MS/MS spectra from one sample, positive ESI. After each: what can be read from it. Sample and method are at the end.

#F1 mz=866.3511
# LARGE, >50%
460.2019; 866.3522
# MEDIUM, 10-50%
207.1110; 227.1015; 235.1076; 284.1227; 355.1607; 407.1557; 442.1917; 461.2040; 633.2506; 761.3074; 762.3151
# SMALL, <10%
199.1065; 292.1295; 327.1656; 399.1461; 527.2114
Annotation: Best ion formula, uncertain: C36H52N9O16+. Estimated probability 0.65. Elutes at 2.8 min.
Fragment ions: 199.1065 = C9H15N2O3+; 227.1015 = C10H15N2O4+; 235.1076 = C12H15N2O3+; 761.3074 = C33H45N8O13+; 866.3522 = C36H52N9O16+ precursor

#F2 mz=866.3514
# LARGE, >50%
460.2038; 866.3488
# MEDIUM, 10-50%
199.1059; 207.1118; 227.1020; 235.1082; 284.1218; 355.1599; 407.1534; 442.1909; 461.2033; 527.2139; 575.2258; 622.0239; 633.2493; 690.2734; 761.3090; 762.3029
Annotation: Best ion formula, uncertain: C36H52N9O16+. Estimated probability 0.65. Elutes at 2.8 min.
Fragment ions: 207.1118 = C11H15N2O2+; 235.1082 = C12H15N2O3+; 761.3090 = C33H45N8O13+; 762.3029 = C32H44N9O13+; 866.3488 = C36H52N9O16+ precursor

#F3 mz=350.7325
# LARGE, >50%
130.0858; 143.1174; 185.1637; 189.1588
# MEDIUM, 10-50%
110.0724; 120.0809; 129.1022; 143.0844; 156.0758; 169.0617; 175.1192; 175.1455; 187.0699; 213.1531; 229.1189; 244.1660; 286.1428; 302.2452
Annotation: By mass alone: 120.0809 C8H10N+. Often a marker: 120.0809 (phenylalanine immonium); isomers are possible. No formula scored well. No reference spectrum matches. Elutes at 2.9 min.

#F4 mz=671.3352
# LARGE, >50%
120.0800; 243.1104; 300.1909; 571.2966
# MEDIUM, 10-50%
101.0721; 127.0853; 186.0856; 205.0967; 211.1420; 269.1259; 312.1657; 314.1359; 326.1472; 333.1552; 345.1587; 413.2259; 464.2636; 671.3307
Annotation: No formula scored well. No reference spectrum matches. Elutes at 2.9 min.

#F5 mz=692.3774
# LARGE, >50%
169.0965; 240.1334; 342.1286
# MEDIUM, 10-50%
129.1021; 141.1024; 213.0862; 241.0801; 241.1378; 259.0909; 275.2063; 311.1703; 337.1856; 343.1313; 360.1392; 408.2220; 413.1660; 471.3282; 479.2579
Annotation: No formula scored well. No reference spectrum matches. Elutes at 2.9 min.

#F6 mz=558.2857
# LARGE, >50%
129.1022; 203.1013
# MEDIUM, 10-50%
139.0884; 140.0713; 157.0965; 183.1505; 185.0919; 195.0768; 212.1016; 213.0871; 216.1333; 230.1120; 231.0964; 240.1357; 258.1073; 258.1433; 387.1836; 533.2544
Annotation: By mass alone: 140.0713 C7H10NO2+. No formula scored well. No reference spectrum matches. Elutes at 3.0 min.

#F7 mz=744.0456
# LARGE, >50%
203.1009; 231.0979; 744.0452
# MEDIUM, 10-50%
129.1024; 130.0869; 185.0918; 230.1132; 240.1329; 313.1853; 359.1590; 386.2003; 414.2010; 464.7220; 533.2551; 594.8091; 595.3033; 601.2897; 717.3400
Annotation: By mass alone: 130.0869 C6H12NO2+. No formula scored well. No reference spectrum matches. Elutes at 3.0 min.

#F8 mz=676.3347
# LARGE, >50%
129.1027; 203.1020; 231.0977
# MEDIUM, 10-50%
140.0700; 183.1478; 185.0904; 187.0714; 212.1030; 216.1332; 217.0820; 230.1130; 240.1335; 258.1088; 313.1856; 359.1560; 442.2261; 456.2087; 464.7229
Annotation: No formula scored well. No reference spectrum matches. Elutes at 3.1 min.

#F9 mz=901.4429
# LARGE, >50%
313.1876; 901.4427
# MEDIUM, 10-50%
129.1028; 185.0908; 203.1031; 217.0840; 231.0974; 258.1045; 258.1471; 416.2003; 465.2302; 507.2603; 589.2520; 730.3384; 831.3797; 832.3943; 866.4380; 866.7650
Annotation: No formula scored well. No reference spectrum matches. Elutes at 3.1 min.

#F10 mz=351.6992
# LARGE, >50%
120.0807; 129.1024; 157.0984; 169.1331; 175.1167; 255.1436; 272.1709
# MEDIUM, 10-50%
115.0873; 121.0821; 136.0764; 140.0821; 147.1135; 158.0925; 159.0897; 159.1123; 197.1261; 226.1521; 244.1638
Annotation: By mass alone: 136.0764 C8H10NO+, 120.0807 C8H10N+, 115.0873 C5H11N2O+. Often a marker: 136.0764 (tyrosine immonium), 120.0807 (phenylalanine immonium); isomers are possible. No formula scored well. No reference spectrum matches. Elutes at 3.1 min.

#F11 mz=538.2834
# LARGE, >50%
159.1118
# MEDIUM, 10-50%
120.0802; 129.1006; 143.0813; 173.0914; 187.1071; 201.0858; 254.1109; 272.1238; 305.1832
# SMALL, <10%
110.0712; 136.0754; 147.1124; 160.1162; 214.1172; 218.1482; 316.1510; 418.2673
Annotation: By mass alone: 120.0802 C8H10N+. No formula scored well. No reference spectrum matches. Elutes at 3.1 min.

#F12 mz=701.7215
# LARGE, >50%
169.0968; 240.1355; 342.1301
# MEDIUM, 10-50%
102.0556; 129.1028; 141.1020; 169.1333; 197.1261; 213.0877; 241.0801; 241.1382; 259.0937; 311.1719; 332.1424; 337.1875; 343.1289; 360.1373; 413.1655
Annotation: By mass alone: 102.0556 C4H8NO2+. No formula scored well. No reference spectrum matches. Elutes at 3.1 min.

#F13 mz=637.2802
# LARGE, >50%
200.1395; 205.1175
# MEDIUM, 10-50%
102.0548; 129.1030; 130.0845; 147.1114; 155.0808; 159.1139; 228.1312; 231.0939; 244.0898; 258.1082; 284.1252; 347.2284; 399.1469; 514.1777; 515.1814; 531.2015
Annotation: By mass alone: 147.1114 C6H15N2O2+, 102.0548 C4H8NO2+. No formula scored well. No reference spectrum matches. Elutes at 3.2 min.

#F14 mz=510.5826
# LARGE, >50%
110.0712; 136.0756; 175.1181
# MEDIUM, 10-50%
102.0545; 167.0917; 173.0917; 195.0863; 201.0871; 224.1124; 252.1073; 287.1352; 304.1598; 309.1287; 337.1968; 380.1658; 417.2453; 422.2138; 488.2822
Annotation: By mass alone: 102.0545 C4H8NO2+. No formula scored well. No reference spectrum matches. Elutes at 3.3 min.

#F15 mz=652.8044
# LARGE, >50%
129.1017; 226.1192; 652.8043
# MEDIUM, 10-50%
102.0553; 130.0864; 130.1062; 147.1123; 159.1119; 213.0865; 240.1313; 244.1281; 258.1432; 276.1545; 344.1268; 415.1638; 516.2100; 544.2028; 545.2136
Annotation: By mass alone: 147.1123 C6H15N2O2+, 102.0553 C4H8NO2+. No formula scored well. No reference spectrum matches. Elutes at 3.3 min.

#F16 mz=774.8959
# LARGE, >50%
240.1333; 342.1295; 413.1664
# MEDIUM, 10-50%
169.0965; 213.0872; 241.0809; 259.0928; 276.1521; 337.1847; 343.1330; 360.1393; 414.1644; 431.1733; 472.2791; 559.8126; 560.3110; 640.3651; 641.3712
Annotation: No formula scored well. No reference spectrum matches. Elutes at 3.3 min.

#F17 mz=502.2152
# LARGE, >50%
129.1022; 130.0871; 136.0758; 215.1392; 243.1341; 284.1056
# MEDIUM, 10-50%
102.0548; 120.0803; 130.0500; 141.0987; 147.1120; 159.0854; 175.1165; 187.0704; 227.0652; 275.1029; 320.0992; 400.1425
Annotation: By mass alone: 147.1120 C6H15N2O2+, 130.0871 C6H12NO2+, 130.0500 C5H8NO3+, 120.0803 C8H10N+, 102.0548 C4H8NO2+. Often a marker: 120.0803 (phenylalanine immonium); isomers are possible. No formula scored well. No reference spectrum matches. Elutes at 3.4 min.

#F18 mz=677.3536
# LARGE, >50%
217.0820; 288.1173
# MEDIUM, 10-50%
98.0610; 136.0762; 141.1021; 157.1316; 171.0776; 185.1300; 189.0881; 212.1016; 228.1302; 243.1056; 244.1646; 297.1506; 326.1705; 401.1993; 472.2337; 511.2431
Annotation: By mass alone: 136.0762 C8H10NO+, 98.0610 C5H8NO+. Often a marker: 136.0762 (tyrosine immonium); isomers are possible. No formula scored well. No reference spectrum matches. Elutes at 3.5 min.

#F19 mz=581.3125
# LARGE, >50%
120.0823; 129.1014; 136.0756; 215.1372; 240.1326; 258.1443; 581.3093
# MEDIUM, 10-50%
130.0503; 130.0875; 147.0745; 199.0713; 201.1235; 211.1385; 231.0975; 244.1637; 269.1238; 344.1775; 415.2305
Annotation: By mass alone: 130.0503 C5H8NO3+. No formula scored well. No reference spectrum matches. Elutes at 3.5 min.

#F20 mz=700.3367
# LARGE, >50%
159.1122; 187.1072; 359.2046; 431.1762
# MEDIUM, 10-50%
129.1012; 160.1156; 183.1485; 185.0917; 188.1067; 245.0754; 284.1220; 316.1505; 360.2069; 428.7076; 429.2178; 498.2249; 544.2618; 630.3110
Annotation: No formula scored well. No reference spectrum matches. Elutes at 3.6 min.

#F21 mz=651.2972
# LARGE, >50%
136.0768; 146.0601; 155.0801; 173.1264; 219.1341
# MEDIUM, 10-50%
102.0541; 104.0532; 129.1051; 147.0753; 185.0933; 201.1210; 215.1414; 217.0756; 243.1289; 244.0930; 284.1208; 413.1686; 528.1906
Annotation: By mass alone: 147.0753 C5H11N2O3+, 102.0541 C4H8NO2+. No formula scored well. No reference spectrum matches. Elutes at 3.6 min.

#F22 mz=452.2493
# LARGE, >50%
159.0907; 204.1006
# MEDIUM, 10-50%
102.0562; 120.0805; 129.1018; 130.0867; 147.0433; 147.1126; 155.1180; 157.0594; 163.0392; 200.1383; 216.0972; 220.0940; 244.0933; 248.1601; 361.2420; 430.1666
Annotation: By mass alone: 130.0867 C6H12NO2+, 120.0805 C8H10N+. Often a marker: 120.0805 (phenylalanine immonium); isomers are possible. No formula scored well. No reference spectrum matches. Elutes at 3.6 min.

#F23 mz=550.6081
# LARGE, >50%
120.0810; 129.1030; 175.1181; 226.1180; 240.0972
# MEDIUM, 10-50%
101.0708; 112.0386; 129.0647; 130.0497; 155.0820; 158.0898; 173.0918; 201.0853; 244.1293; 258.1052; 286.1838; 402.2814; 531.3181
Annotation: By mass alone: 130.0497 C5H8NO3+, 120.0810 C8H10N+, 101.0708 C4H9N2O+. Often a marker: 120.0810 (phenylalanine immonium); isomers are possible. No formula scored well. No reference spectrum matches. Elutes at 3.7 min.

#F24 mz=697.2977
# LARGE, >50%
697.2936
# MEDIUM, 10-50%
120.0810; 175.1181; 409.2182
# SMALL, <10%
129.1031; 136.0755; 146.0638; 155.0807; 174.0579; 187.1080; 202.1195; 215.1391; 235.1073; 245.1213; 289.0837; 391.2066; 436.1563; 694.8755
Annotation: By mass alone: 120.0810 C8H10N+. Often a marker: 120.0810 (phenylalanine immonium); isomers are possible. No formula scored well. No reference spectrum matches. Elutes at 3.7 min.

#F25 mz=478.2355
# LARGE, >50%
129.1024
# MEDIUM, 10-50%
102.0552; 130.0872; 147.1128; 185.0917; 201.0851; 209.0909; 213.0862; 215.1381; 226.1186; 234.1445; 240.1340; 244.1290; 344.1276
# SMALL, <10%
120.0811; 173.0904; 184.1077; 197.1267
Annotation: By mass alone: 130.0872 C6H12NO2+, 120.0811 C8H10N+, 102.0552 C4H8NO2+. No formula scored well. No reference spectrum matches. Elutes at 3.7 min.

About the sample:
Organism or sample type: Mus musculus
Acquired on: maXis
Study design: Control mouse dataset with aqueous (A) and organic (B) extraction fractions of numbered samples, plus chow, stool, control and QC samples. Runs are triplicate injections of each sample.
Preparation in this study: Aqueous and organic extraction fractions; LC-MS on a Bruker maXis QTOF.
Run details: extract: aqueous
Data set: Mouse dataset
